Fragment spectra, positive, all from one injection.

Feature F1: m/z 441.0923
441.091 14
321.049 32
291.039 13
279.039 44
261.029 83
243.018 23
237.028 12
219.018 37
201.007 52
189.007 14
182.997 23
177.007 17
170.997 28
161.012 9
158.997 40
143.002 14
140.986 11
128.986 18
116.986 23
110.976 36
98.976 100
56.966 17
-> Likely metal adduct ion. (p = 0.61). CE 27.5.

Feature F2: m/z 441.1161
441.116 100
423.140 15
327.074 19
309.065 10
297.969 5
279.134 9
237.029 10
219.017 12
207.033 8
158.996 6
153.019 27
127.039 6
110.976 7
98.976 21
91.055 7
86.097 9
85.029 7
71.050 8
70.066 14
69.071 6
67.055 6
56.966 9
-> Fragments with one fitting formula: 127.039 C6H7O3+, 86.097 C5H12N+, 85.029 C4H5O2+. Commonly read as 86.097 (leucine or isoleucine immonium), though other structures fit. No formula scored well. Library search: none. CE 27.5.

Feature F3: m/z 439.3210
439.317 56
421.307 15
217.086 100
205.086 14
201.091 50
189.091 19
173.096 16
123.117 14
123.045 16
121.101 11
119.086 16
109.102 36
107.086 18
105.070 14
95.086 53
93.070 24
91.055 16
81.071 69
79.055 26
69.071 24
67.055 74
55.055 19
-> Fragments with one fitting formula: 123.117 C9H15+, 123.045 C7H7O2+, 121.101 C9H13+, 119.086 C9H11+, 109.102 C8H13+, 107.086 C8H11+, 105.070 C8H9+, 95.086 C7H11+, 93.070 C7H9+, 91.055 C7H7+. Commonly read as 91.055 (benzyl or tropylium), though other structures fit. No formula scored well. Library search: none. CE 27.5.

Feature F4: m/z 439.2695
439.270 56 C24H39O7+ (precursor)
211.133 35 C12H19O3+
193.123 34 C12H17O2+
175.112 8 C12H15O+
173.118 16 C9H17O3+
147.117 8 C11H15+
119.086 16 C9H11+
111.081 10 C7H11O+
109.102 70 C8H13+
105.070 14 C8H9+
95.086 9 C7H11+
95.050 14 C6H7O+
93.070 11 C7H9+
91.055 22 C7H7+
85.029 18 C4H5O2+
83.086 17 C6H11+
81.071 28 C6H9+
81.034 31 C5H5O+
79.055 15 C6H7+
67.055 100 C5H7+
57.034 8 C3H5O+
55.055 16 C4H7+
-> C24H39O7+; most likely C24H38O7 as [M+H]+. No structure assigned. (p = 0.75). CE 27.5.

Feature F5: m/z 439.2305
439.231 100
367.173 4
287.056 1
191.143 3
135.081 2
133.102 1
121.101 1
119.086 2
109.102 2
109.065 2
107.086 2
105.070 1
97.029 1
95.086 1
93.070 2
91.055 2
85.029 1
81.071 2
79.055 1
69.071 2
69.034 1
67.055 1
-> Fragments with one fitting formula: 135.081 C9H11O+, 133.102 C10H13+, 121.101 C9H13+, 119.086 C9H11+, 109.102 C8H13+, 109.065 C7H9O+, 107.086 C8H11+, 105.070 C8H9+, 97.029 C5H5O2+, 93.070 C7H9+, 91.055 C7H7+, 85.029 C4H5O2+. Commonly read as 91.055 (benzyl or tropylium), though other structures fit. Ranked ion formulas (unconfirmed): C21H36NaO8+ 0.37. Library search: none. CE 27.5.

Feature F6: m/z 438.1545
291.101 32 C11H19N2O5S+ (C5H9NO4 lost)
287.070 20 C11H15N2O5S+ (C5H13NO4 lost)
217.065 14
215.049 47
189.033 100
162.022 15 C5H8NO3S+
147.044 51 C9H7O2+
143.028 35 C5H7N2OS+
142.032 21 C6H8NOS+
130.050 29 C5H8NO3+
130.032 16 C5H8NOS+
116.017 25 C4H6NOS+
114.038 16 C5H8NS+
112.022 30 C5H6NS+
102.038 14 C4H8NS+
97.065 26 C6H9O+
86.991 67 C3H3OS+
86.007 37 C3H4NS+
85.011 36 C4H5S+
84.045 97 C4H6NO+
76.022 21 C2H6NS+
58.996 16 C2H3S+
-> C16H28N3O9S+; most likely C16H27N3O9S as [M+H]+. No structure assigned. (p = 0.77). CE 27.5.

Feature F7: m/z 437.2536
437.253 40 C24H37O7+ (precursor)
209.117 7 C12H17O3+
173.118 19 C9H17O3+
163.112 18 C11H15O+
145.101 11 C11H13+
135.117 9 C10H15+
119.086 11 C9H11+
109.102 65 C8H13+
107.086 10 C8H11+
105.070 8 C8H9+
95.086 10 C7H11+
93.070 21 C7H9+
91.055 18 C7H7+
83.086 10 C6H11+
83.050 9 C5H7O+
81.071 31 C6H9+
81.034 7 C5H5O+
79.055 18 C6H7+
71.050 6 C4H7O+
67.055 100 C5H7+
55.055 18 C4H7+
55.019 6 C3H3O+
-> Ion formula probably C24H37O7+. (p = 0.59). CE 27.5.

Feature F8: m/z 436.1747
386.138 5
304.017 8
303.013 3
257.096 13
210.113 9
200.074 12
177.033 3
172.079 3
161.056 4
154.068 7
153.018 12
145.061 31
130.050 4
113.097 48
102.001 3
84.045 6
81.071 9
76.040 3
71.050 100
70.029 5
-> Fragments with one fitting formula: 145.061 C5H9N2O3+, 113.097 C7H13O+, 84.045 C4H6NO+, 81.071 C6H9+. No formula scored well. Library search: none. CE 27.5.

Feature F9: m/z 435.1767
403.150 73 C20H23N2O7+ (CH4O lost)
371.124 100 C19H19N2O6+ (C2H8O2 lost)
343.129 44 C18H19N2O5+ (C3H8O3 lost)
339.098 46 C18H15N2O5+ (C3H12O3 lost)
315.134 22 C17H19N2O4+ (C4H8O4 lost)
311.103 57
293.091 15
283.108 17 C16H15N2O3+ (C5H12O5 lost)
280.084 17
273.076 87 C15H13O5+ (C6H14N2O3 lost)
265.097 13
259.108 41 C14H15N2O3+ (C7H12O5 lost)
255.113 16 C15H15N2O2+ (C6H12O6 lost)
241.098 12 C14H13N2O2+ (C7H14O6 lost)
237.102 14 C15H13N2O+ (C6H14O7 lost)
225.066 14 C13H9N2O2+
163.039 39 C9H7O3+
137.023 48 C7H5O3+
136.076 55 C8H10NO+
132.045 13 C8H6NO+
108.081 24 C7H10N+
85.029 14 C4H5O2+
-> C21H27N2O8+; most likely C21H26N2O8 as [M+H]+. No structure assigned. (p = 0.76). CE 27.5.

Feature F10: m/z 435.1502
315.075 9
303.013 27
273.076 11 C15H13O5+ (C3H14O7 lost)
255.066 8 C15H11O4+ (C3H16O8 lost)
227.071 8 C14H11O3+
199.076 18 C13H11O2+
163.039 20 C9H7O3+
153.018 100 C7H5O4+
151.039 8 C8H7O3+
147.044 11 C9H7O2+
139.039 14 C7H7O3+
137.023 13 C7H5O3+
135.045 14 C8H7O2+
127.039 11 C6H7O3+
123.044 55 C7H7O2+
119.049 8 C8H7O+
109.029 10 C6H5O2+
107.050 14 C7H7O+
97.029 8 C5H5O2+
85.029 17 C4H5O2+
81.034 8 C5H5O+
69.034 9 C4H5O+
-> Ion formula probably C18H27O12+. (p = 0.74). CE 27.5.

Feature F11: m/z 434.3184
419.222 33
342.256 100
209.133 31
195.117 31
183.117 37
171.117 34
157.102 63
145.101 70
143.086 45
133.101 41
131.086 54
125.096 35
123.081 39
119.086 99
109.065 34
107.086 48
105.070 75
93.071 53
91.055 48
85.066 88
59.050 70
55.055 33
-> Fragments with one fitting formula: 171.117 C13H15+, 157.102 C12H13+, 145.101 C11H13+, 143.086 C11H11+, 133.101 C10H13+, 131.086 C10H11+, 125.096 C8H13O+, 123.081 C8H11O+, 119.086 C9H11+, 109.065 C7H9O+, 107.086 C8H11+, 105.070 C8H9+, 93.071 C7H9+. No formula scored well. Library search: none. CE 27.5.

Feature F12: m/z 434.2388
288.059 25
237.149 18 C14H21O3+ (C6H15NO6 lost)
219.138 42 C14H19O2+
173.133 13 C13H17+
159.117 56 C12H15+
157.101 12 C12H13+
153.018 12 C7H5O4+
143.071 17 C7H11O3+
133.102 11 C10H13+
131.086 11 C10H11+
121.102 100 C9H13+
119.086 34 C9H11+
109.102 11 C8H13+
107.086 18 C8H11+
105.070 20 C8H9+
95.086 20 C7H11+
93.071 39 C7H9+
91.055 13 C7H7+
85.029 12 C4H5O2+
81.071 15 C6H9+
79.055 15 C6H7+
71.050 12 C4H7O+
-> C20H36NO9+; most likely C20H32O9 as [M+NH4]+. No structure assigned. (p = 0.78). CE 27.5.

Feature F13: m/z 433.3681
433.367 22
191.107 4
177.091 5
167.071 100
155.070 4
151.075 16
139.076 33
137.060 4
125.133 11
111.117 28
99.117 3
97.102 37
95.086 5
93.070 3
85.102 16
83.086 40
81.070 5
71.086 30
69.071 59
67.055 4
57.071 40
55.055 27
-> Fragments with one fitting formula: 125.133 C9H17+, 111.117 C8H15+, 97.102 C7H13+, 95.086 C7H11+. No formula scored well. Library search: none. CE 27.5.

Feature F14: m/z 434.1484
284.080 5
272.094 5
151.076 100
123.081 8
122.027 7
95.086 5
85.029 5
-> Fragments with one fitting formula: 123.081 C8H11O+. Ranked ion formulas (unconfirmed): C18H28NO9S+ 0.35. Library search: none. CE 27.5.

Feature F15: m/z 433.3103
171.117 19 C13H15+
169.101 17 C13H13+
159.117 18 C12H15+
157.101 28 C12H13+
151.112 34 C10H15O+
145.101 34 C11H13+
143.086 23 C11H11+
137.096 26 C9H13O+
133.101 29 C10H13+
131.086 26 C10H11+
125.096 29 C8H13O+
121.101 26 C9H13+
119.086 71 C9H11+
109.102 19 C8H13+
107.086 25 C8H11+
105.070 42 C8H9+
95.086 28 C7H11+
93.071 36 C7H9+
91.055 42 C7H7+
85.065 100 C5H9O+
59.050 64 C3H7O+
55.055 37 C4H7+
-> Ion formula probably C30H41O2+. (p = 0.81). CE 27.5.
Chance of each structure for C30H42O3 [M+H-H2O]+: 6% CC(C=CC=C(C)C=CC1=C(C)CC(O)CC1(C)C)=CC=CC=C(C)C=CC(=O)C(C)(C)O; 5% CC(C=CC=C(C)C=CC12OC1(C)CC(O)CC2(C)C)=CC=CC=C(C)C=CC=C(C)CO (in silico); 89% something else

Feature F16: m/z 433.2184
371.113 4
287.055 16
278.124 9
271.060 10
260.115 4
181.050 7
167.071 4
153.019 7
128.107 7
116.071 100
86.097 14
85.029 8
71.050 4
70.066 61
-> Fragments with one fitting formula: 128.107 C7H14NO+, 116.071 C5H10NO2+, 86.097 C5H12N+. No formula scored well. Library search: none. CE 27.5.

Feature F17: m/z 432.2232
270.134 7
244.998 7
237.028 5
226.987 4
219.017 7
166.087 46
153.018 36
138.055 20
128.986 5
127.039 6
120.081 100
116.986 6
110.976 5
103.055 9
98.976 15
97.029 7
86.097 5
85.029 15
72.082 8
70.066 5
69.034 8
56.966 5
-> Fragments with one fitting formula: 166.087 C9H12NO2+, 138.055 C7H8NO2+, 127.039 C6H7O3+, 120.081 C8H10N+, 103.055 C8H7+, 97.029 C5H5O2+, 86.097 C5H12N+. Commonly read as 120.081 (phenylalanine immonium), though other structures fit. No formula scored well. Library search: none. CE 27.5.

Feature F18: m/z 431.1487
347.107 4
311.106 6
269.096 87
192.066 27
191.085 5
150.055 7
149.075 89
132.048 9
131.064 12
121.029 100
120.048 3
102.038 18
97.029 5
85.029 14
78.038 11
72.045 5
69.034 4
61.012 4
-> Mass differences fit C6H10O5 to 269.096. Ranked ion formulas (unconfirmed): C18H27N2O8S+ 0.72. Assuming C18H27N2O8S+: fragment formulas: 311.106 C14H19N2O4S+, 269.096 C12H17N2O3S+, 192.066 C10H10NO3+, 150.055 C8H8NO2+, 149.075 C5H13N2OS+, 132.048 C5H10NOS+, 131.064 C5H11N2S+, 121.029 C7H5O2+, 102.038 C4H8NS+, 97.029 C5H5O2+, 85.029 C4H5O2+, 78.038 C2H8NS+, 72.045 C3H6NO+. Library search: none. CE 27.5.

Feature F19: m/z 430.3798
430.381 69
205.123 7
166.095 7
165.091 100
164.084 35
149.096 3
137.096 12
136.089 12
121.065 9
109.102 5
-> Fragments with one fitting formula: 137.096 C9H13O+, 121.065 C8H9O+. No formula scored well. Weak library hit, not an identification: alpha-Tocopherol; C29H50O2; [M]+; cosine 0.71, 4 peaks. CE 27.5.

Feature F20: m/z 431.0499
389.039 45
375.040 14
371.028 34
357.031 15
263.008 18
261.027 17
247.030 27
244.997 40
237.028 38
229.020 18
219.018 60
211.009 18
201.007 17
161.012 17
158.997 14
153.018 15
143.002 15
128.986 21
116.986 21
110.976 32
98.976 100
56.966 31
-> Reads as calcium adduct ion (CaC15H19O12+). (p = 0.75). CE 27.5.

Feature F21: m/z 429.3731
429.373 10 C29H49O2+ (precursor)
205.122 24 C13H17O2+
191.107 5 C12H15O2+
190.099 4
177.091 4
165.091 100 C10H13O2+
149.096 5 C10H13O+
137.096 9 C9H13O+
119.086 3
109.102 4 C8H13+
95.086 4
81.071 5 C6H9+
57.071 5 C4H9+
-> C29H49O2+; most likely C29H48O2 as [M+H]+. No structure assigned. Likely class: Prenol lipids. (p = 0.71). CE 27.5.
Chance of each structure: 15% Cc1c(C)c2c(c(C)c1O)CCC(C)(C=CCC(C)CCCC(C)CCCC(C)C)O2 as [M+H]+; 6% Cc1c(C)c2c(c(C)c1O)CCC(C)(CCCC(C)CCCC(C)CCCC(C)(C)O)O2 as [M+H-H2O]+; 3% Cc1c(C)c2c(c(C)c1O)CCC(C)(CCCC(C)CC(O)CC(C)CCCC(C)C)O2 as [M+H-H2O]+; 76% something else

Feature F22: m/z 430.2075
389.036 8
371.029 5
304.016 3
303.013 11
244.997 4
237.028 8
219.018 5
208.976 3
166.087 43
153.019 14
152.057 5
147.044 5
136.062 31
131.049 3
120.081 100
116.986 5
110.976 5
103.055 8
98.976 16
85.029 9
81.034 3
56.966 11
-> Fragments with one fitting formula: 166.087 C9H12NO2+, 136.062 C5H6N5+, 120.081 C8H10N+, 103.055 C8H7+, 85.029 C4H5O2+. Commonly read as 136.062 (protonated adenine), 120.081 (phenylalanine immonium), though other structures fit. No formula scored well. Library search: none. CE 27.5.

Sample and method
Study organism: Toxicodendron succedaneum
MS platform: Q Exactive
Project: Reference metabolome of Toxicodendron succedaneum, several tissues, redundant spectra removed
